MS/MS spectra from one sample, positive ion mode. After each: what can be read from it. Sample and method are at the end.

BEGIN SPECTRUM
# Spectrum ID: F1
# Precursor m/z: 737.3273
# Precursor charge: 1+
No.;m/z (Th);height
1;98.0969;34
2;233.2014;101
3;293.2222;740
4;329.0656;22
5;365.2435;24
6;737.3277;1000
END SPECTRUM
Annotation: Ranked ion formulas (unconfirmed): C39H49N2O12+ (score 0.20, explains 96%). Retention 328 s.

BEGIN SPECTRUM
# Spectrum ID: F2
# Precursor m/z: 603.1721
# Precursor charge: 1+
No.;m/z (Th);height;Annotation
1;69.0338;52;C4H5O+
2;81.0344;52;C5H5O+
3;82.9141;51;
4;85.0291;67;C4H5O2+
5;97.0290;64;C5H5O2+
6;123.0443;118;C7H7O2+
7;127.0392;216;C6H7O3+
8;141.0547;420;C7H9O3+
9;151.0406;53;
10;159.0650;402;C7H11O4+
11;165.9095;48;
12;267.1399;57;
13;301.0701;471;C16H13O6+
14;313.0707;557;C17H13O6+
15;325.0707;1000;C18H13O6+
16;325.1082;75;C19H17O5+
17;337.0737;90;
18;337.1070;337;C20H17O5+
19;339.0856;100;C19H15O6+
20;341.0651;99;C18H13O7+
21;343.0814;888;C18H15O7+
22;355.0786;81;
23;355.1182;175;C20H19O6+
24;367.0804;673;C20H15O7+
25;381.0948;75;
26;391.0814;118;C22H15O7+
27;397.0942;155;
28;409.0917;399;C22H17O8+ (C7H14O6 lost)
29;427.1047;259;
30;445.1140;270;C22H21O10+ (C7H10O4 lost)
31;463.1227;333;C22H23O11+ (C7H8O3 lost)
32;465.1189;173;C25H21O9+ (C4H10O5 lost)
33;469.1141;148;C24H21O10+ (C5H10O4 lost)
34;483.1300;352;C25H23O10+ (C4H8O4 lost)
35;531.1133;82;C25H23O13+ (C4H8O lost)
36;603.1729;323;C29H31O14+ precursor
END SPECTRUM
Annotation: C29H31O14+; most likely C29H30O14 as [M+H]+. No structure assigned. Retention 328 s.

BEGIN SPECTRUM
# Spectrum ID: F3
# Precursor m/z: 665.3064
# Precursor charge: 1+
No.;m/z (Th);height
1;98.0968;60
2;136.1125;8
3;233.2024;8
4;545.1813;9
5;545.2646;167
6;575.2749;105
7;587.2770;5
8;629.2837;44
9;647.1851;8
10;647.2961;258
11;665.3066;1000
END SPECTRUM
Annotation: Ranked ion formulas (unconfirmed): C36H45N2O10+ (score 0.68, explains 87%). The first would be C36H44N2O10 as [M+H]+. Under C36H45N2O10+: peaks explained: 647.2961 C36H43N2O9+, 629.2837 C36H41N2O8+, 575.2749 C33H39N2O7+, 545.2646 C32H37N2O6+, 98.0968 C6H12N+. Neutral losses: H2O to 647.2961, 2 H2O to 629.2837. Retention 329 s.

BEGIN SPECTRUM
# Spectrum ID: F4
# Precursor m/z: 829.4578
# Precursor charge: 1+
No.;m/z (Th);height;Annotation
1;85.0288;188;C4H5O2+
2;91.0396;123;C3H7O3+
3;95.0860;150;C7H11+
4;97.0290;125;C5H5O2+
5;109.1013;131;C8H13+
6;111.0806;121;C7H11O+
7;127.0390;208;C6H7O3+
8;133.1012;130;C10H13+
9;135.1169;152;C10H15+
10;141.0183;774;C6H5O4+
11;145.0496;197;C6H9O4+
12;147.1169;124;C11H15+
13;149.1326;209;C11H17+
14;159.0289;179;C6H7O5+
15;159.1168;96;C12H15+
16;161.1322;134;C12H17+
17;163.0601;315;C6H11O5+
18;173.1323;98;C13H17+
19;175.1484;105;C13H19+
20;177.1638;201;C13H21+
21;189.1636;254;C14H21+
22;201.1638;172;C15H21+
23;203.1793;253;C15H23+
24;205.1589;102;C14H21O+
25;207.1738;142;C14H23O+
26;219.1740;115;C15H23O+
27;231.1741;158;C16H23O+
28;249.1839;154;C16H25O2+
29;379.3011;134;C27H39O+
30;397.3109;163;C27H41O2+
31;407.3303;118;C29H43O+
32;419.3297;302;C30H43O+
33;425.3411;451;C29H45O2+
34;437.3416;1000;C30H45O2+
35;455.3516;946;C30H47O3+
36;473.3626;786;C30H49O4+
END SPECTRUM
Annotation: [M+H]+ of C42H68O16; a weak lead is CC1(CO)CC2C3=CCC4C5(C)CCC(OC6OC(C(=O)O)C(O)C(O)C6OC6OC(CO)C(O)C(O)C6O)C(C)(CO)C5CCC4(C)C3(C)CCC2(C)C(O)C1O or something close to it. Retention 329 s.

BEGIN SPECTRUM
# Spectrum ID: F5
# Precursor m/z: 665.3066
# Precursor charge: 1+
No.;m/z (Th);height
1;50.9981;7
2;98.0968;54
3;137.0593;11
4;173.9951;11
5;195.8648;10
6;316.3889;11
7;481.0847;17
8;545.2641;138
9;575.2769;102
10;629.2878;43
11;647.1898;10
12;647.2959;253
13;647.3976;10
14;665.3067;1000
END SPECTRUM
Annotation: Ranked ion formulas (unconfirmed): C36H45N2O10+ (score 0.62, explains 75%). The first would be C36H44N2O10 as [M+H]+. Under C36H45N2O10+: fragments: 647.2959 C36H43N2O9+, 629.2878 C36H41N2O8+, 575.2769 C33H39N2O7+, 545.2641 C32H37N2O6+, 137.0593 C8H9O2+, 98.0968 C6H12N+. Neutral losses: H2O to 647.2959, 2 H2O to 629.2878. Retention 330 s.

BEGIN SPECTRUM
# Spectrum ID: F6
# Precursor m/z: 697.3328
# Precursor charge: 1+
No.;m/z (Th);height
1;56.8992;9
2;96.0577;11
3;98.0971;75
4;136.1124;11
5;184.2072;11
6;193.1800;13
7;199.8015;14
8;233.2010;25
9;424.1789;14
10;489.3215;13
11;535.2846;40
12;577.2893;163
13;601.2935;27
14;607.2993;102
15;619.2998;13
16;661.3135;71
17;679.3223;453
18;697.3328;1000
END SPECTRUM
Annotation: Ranked ion formulas (unconfirmed): C37H49N2O11+ (score 0.72, explains 81%). The first would be C37H48N2O11 as [M+H]+. Under C37H49N2O11+: fragments: 679.3223 C37H47N2O10+, 661.3135 C37H45N2O9+, 601.2935 C35H41N2O7+, 577.2893 C33H41N2O7+, 233.2010 C15H25N2+, 98.0971 C6H12N+. Neutral losses: H2O to 679.3223, 2 H2O to 661.3135. Retention 330 s.

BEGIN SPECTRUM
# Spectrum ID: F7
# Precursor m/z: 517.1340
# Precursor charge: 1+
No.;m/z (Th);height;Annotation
1;55.0187;40;
2;85.0290;71;C4H5O2+
3;103.0389;30;
4;115.0389;27;
5;127.0386;26;
6;301.0690;31;
7;313.0703;292;C17H13O6+
8;325.0706;475;C18H13O6+ (C7H12O6 lost)
9;337.1054;72;
10;339.0835;21;
11;341.0656;53;C18H13O7+ (C7H12O5 lost)
12;343.0812;1000;C18H15O7+ (C7H10O5 lost)
13;353.1007;35;
14;355.1176;966;C20H19O6+ (C5H6O6 lost)
15;363.0852;29;
16;367.0810;381;C20H15O7+ (C5H10O5 lost)
17;373.0909;98;C19H17O8+ (C6H8O4 lost)
18;381.0969;84;C21H17O7+ (C4H8O5 lost)
19;385.0907;26;
20;391.0804;143;C22H15O7+ (C3H10O5 lost)
21;409.0919;297;C22H17O8+ (C3H8O4 lost)
22;427.1024;116;C22H19O9+ (C3H6O3 lost)
23;445.1133;55;C22H21O10+ (C3H4O2 lost)
24;481.1131;418;C25H21O10+ (2 H2O lost)
25;499.1231;371;C25H23O11+ (H2O lost)
26;517.1312;653;C25H25O12+ precursor
END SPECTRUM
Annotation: C25H25O12+; most likely C25H24O12 as [M+H]+. No structure assigned. Class: Flavonoids. Retention 330 s.

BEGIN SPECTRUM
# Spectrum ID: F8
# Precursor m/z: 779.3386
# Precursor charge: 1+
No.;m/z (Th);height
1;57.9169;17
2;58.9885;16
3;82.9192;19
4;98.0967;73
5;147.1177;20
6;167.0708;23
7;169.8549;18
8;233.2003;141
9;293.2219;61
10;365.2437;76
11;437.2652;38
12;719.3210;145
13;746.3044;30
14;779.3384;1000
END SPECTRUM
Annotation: Small ions: 167.0708 C9H11O3+, 98.0967 C6H12N+. Retention 331 s.

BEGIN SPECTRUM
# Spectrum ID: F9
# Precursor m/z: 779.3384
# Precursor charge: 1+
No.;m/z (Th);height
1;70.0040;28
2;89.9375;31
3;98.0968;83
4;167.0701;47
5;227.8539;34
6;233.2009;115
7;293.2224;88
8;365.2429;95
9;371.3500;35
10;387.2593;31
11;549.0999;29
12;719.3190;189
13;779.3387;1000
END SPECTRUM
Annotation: Neutral losses: C2H4O2 to 719.3190. Small ions: 98.0968 C6H12N+. Retention 332 s.

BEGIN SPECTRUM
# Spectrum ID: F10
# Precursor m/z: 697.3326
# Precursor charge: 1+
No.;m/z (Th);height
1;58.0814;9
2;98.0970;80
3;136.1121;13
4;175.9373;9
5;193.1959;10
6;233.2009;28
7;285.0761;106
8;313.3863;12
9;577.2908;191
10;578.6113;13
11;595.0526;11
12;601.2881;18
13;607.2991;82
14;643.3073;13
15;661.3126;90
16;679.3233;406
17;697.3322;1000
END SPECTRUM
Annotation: Ranked ion formulas (unconfirmed): C37H49N2O11+ (score 0.61, explains 81%). The first would be C37H48N2O11 as [M+H]+. Under C37H49N2O11+: fragment formulas: 679.3233 C37H47N2O10+, 661.3126 C37H45N2O9+, 577.2908 C33H41N2O7+, 285.0761 C16H13O5+, 233.2009 C15H25N2+, 98.0970 C6H12N+. Neutral losses: H2O to 679.3233, 2 H2O to 661.3126. Retention 332 s.

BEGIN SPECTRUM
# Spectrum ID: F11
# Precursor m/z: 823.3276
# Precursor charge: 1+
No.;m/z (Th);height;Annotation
1;98.0972;63;C6H12N+
2;167.0704;134;C9H11O3+
3;227.9885;44;
4;233.2007;198;C15H25N2+
5;293.2223;1000;C17H29N2O2+
6;293.2552;51;
7;341.1397;75;
8;355.6701;41;
9;467.4229;43;
10;779.3400;268;C40H48N6NaO9+ (CO2 lost)
11;823.3286;713;C41H48N6NaO11+ precursor
END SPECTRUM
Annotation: Tentative composition C41H48N6NaO11+. Retention 333 s.

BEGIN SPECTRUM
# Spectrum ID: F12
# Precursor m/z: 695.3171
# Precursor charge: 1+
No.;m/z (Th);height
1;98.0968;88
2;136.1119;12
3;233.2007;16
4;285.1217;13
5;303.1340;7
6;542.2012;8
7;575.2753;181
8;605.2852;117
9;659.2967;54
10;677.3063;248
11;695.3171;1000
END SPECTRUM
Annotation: Ranked ion formulas (unconfirmed): C37H47N2O11+ (score 0.55, explains 100%). The first would be C37H46N2O11 as [M+H]+. Under C37H47N2O11+: main product ions: 677.3063 C37H45N2O10+, 659.2967 C37H43N2O9+, 605.2852 C34H41N2O8+, 575.2753 C33H39N2O7+, 233.2007 C15H25N2+, 136.1119 C9H14N+, 98.0968 C6H12N+. Neutral losses: H2O to 677.3063, 2 H2O to 659.2967. Retention 334 s.

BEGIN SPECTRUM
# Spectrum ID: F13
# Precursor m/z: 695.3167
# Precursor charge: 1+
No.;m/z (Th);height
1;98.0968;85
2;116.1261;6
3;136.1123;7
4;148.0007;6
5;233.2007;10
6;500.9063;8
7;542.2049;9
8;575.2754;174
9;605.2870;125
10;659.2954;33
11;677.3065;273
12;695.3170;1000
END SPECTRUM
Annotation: Ranked ion formulas (unconfirmed): C37H47N2O11+ (score 0.33, explains 89%). Neutral losses: H2O to 677.3065, 2 H2O to 659.2954. Small ions: 98.0968 C6H12N+. Retention 336 s.

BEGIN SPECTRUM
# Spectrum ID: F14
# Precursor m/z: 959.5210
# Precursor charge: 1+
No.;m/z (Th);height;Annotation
1;71.0499;127;C4H7O+
2;85.0289;450;C4H5O2+
3;95.0861;142;C7H11+
4;109.1017;199;C8H13+
5;129.0546;251;C6H9O3+
6;135.1170;95;C10H15+
7;141.0182;323;C6H5O4+
8;147.0654;157;C6H11O4+
9;149.1326;116;C11H17+
10;159.0290;137;C6H7O5+
11;161.1327;142;C12H17+
12;163.0603;130;C6H11O5+
13;163.1480;117;C12H19+
14;175.1485;120;C13H19+
15;177.1636;110;C13H21+
16;189.1637;172;C14H21+
17;191.1798;88;C14H23+
18;201.1638;111;C15H21+
19;203.1790;171;C15H23+
20;205.1590;122;C14H21O+
21;207.1741;79;C14H23O+
22;215.1803;144;C16H23+
23;217.1957;131;C16H25+
24;219.1743;152;C15H23O+
25;221.1533;110;C14H21O2+
26;223.1695;79;C14H23O2+
27;233.1905;171;C16H25O+
28;381.3150;89;C27H41O+
29;399.3241;84;C27H43O2+
30;409.3462;95;C29H45O+
31;421.3469;462;C30H45O+
32;427.3554;112;C29H47O2+
33;439.3569;1000;C30H47O2+
34;457.3680;368;C30H49O3+
35;597.3800;95;C36H53O7+
36;615.3893;101;C36H55O8+
END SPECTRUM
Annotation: [M+H]+ of C48H78O19; a weak lead is soyasaponin A3, CC1OC(OC2C(OC3C(OC4CCC5(C)C(CCC6(C)C5CC=C5C7CC(C)(C)C(O)C(O)C7(C)CCC56C)C4(C)CO)OC(C(=O)O)C(O)C3O)OC(CO)C(O)C2O)C(O)C(O)C1O or something close to it. Retention 336 s.
Candidates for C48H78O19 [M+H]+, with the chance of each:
CC1OC(OC2C(OC3C(OC4CCC5(C)C(CCC6(C)C5CC=C5C7CC(C)(CO)CC(O)C7(C)CCC56C)C4(C)CO)OC(C(=O)O)C(O)C3O)OC(CO)C(O)C2O)C(O)C(O)C1O: 0.20
soyasaponin A3, CC1OC(OC2C(OC3C(OC4CCC5(C)C(CCC6(C)C5CC=C5C7CC(C)(C)C(O)C(O)C7(C)CCC56C)C4(C)CO)OC(C(=O)O)C(O)C3O)OC(CO)C(O)C2O)C(O)C(O)C1O: 0.10
something else: 0.70

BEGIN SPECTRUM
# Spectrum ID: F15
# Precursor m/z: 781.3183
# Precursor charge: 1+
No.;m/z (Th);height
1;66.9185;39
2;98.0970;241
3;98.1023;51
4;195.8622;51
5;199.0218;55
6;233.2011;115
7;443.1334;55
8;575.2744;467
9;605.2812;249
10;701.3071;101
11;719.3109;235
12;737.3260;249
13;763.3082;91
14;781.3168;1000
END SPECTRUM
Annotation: Neutral losses: H2O to 763.3082. Small ions: 98.0970 C6H12N+. Retention 336 s.

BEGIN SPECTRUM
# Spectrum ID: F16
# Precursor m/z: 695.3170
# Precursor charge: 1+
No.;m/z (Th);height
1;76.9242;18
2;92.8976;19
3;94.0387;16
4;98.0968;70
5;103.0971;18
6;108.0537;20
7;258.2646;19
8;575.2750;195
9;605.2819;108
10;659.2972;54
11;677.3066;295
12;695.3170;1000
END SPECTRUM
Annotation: Ranked ion formulas (unconfirmed): C36H44N6NaO7+ (score 0.09, explains 90%). Neutral losses: H2O to 677.3066, 2 H2O to 659.2972. Small ions: 103.0971 C3H11N4+, 98.0968 C6H12N+. Retention 337 s.

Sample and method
Organism: Cytisus scoparius
Acquired on: Orbitrap Fusion
Study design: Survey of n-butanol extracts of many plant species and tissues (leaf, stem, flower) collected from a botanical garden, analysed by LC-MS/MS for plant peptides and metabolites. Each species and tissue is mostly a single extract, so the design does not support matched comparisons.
Setting: botanical garden, adult live plants
Dataset: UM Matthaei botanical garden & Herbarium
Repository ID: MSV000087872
